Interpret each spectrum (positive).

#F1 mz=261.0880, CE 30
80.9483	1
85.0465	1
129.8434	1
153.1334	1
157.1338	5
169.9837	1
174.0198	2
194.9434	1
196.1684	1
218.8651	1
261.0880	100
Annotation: Composition C8H18N2NaO4S+; not identified further. This ion alone may not settle the call.

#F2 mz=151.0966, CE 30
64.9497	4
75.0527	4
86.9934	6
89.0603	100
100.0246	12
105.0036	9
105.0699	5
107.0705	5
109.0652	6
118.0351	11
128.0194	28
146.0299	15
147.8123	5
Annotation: Likely Triethylene glycol, OCCOCCOCCO (C6H14O4, [M+H]+). (p = 0.79).
Ranked candidates for C6H14O4 [M+H]+: Triethylene glycol, OCCOCCOCCO, p=0.79; other, p=0.21
Annotated peaks: 89.0603 = C4H9O2+ (*CCOCCO); 107.0705 = C4H11O3+ (C2H4O lost)

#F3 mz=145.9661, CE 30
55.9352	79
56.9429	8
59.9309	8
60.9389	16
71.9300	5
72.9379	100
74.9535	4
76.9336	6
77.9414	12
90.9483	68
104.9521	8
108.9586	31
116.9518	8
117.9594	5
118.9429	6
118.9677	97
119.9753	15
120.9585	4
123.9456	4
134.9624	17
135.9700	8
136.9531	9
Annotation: Likely inorganic or metal-containing ion. (p = 0.80).

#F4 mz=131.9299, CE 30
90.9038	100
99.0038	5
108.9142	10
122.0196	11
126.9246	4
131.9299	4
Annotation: Reads as iron adduct ion (FeC2H3NCl+). (p = 0.97).

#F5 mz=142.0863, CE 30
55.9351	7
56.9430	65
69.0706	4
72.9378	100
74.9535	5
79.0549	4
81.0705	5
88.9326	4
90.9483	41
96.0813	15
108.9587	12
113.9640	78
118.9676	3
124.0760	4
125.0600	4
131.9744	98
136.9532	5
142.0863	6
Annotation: Best ion formula, uncertain: C7H12NO2+. Much of the strong signal is not assigned to this ion.

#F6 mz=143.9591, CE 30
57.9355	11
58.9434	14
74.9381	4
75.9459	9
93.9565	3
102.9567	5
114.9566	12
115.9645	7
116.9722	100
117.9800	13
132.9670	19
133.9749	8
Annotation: Likely inorganic or metal-containing ion. (p = 0.80).

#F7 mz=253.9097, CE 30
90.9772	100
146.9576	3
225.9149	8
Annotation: Likely inorganic or metal-containing ion. (p = 0.80).

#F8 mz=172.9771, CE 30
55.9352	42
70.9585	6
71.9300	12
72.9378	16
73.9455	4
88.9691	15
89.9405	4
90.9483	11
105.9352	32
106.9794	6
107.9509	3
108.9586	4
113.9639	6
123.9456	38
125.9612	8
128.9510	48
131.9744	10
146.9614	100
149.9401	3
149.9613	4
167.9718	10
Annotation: Likely inorganic or metal-containing ion. (p = 0.80).

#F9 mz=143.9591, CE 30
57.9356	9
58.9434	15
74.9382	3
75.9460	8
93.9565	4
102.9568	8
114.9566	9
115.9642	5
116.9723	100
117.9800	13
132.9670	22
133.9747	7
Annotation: Likely inorganic or metal-containing ion. (p = 0.80).

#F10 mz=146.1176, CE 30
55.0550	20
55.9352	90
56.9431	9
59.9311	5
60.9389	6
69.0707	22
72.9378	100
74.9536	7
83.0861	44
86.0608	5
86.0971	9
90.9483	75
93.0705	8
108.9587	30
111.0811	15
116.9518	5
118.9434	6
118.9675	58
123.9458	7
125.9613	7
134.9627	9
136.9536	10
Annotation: Likely formula C7H12O2 ([M+NH4]+, ion C7H16NO2+). Much of the strong signal is not assigned to this ion.

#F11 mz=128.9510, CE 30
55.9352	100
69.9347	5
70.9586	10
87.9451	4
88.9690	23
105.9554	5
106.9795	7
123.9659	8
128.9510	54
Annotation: Likely inorganic or metal-containing ion. (p = 0.80).

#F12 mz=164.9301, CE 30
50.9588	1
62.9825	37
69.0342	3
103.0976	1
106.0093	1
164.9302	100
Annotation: Likely inorganic or metal-containing ion. (p = 0.80).

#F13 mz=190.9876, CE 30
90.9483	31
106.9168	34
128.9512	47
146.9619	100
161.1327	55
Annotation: Likely inorganic or metal-containing ion. (p = 0.65).

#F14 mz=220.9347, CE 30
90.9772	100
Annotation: Likely inorganic or metal-containing ion. (p = 0.65).

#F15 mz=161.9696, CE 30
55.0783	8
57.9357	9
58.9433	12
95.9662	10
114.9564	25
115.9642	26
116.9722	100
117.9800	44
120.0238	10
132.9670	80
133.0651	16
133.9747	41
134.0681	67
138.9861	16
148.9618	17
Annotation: Likely inorganic or metal-containing ion. (p = 0.80).
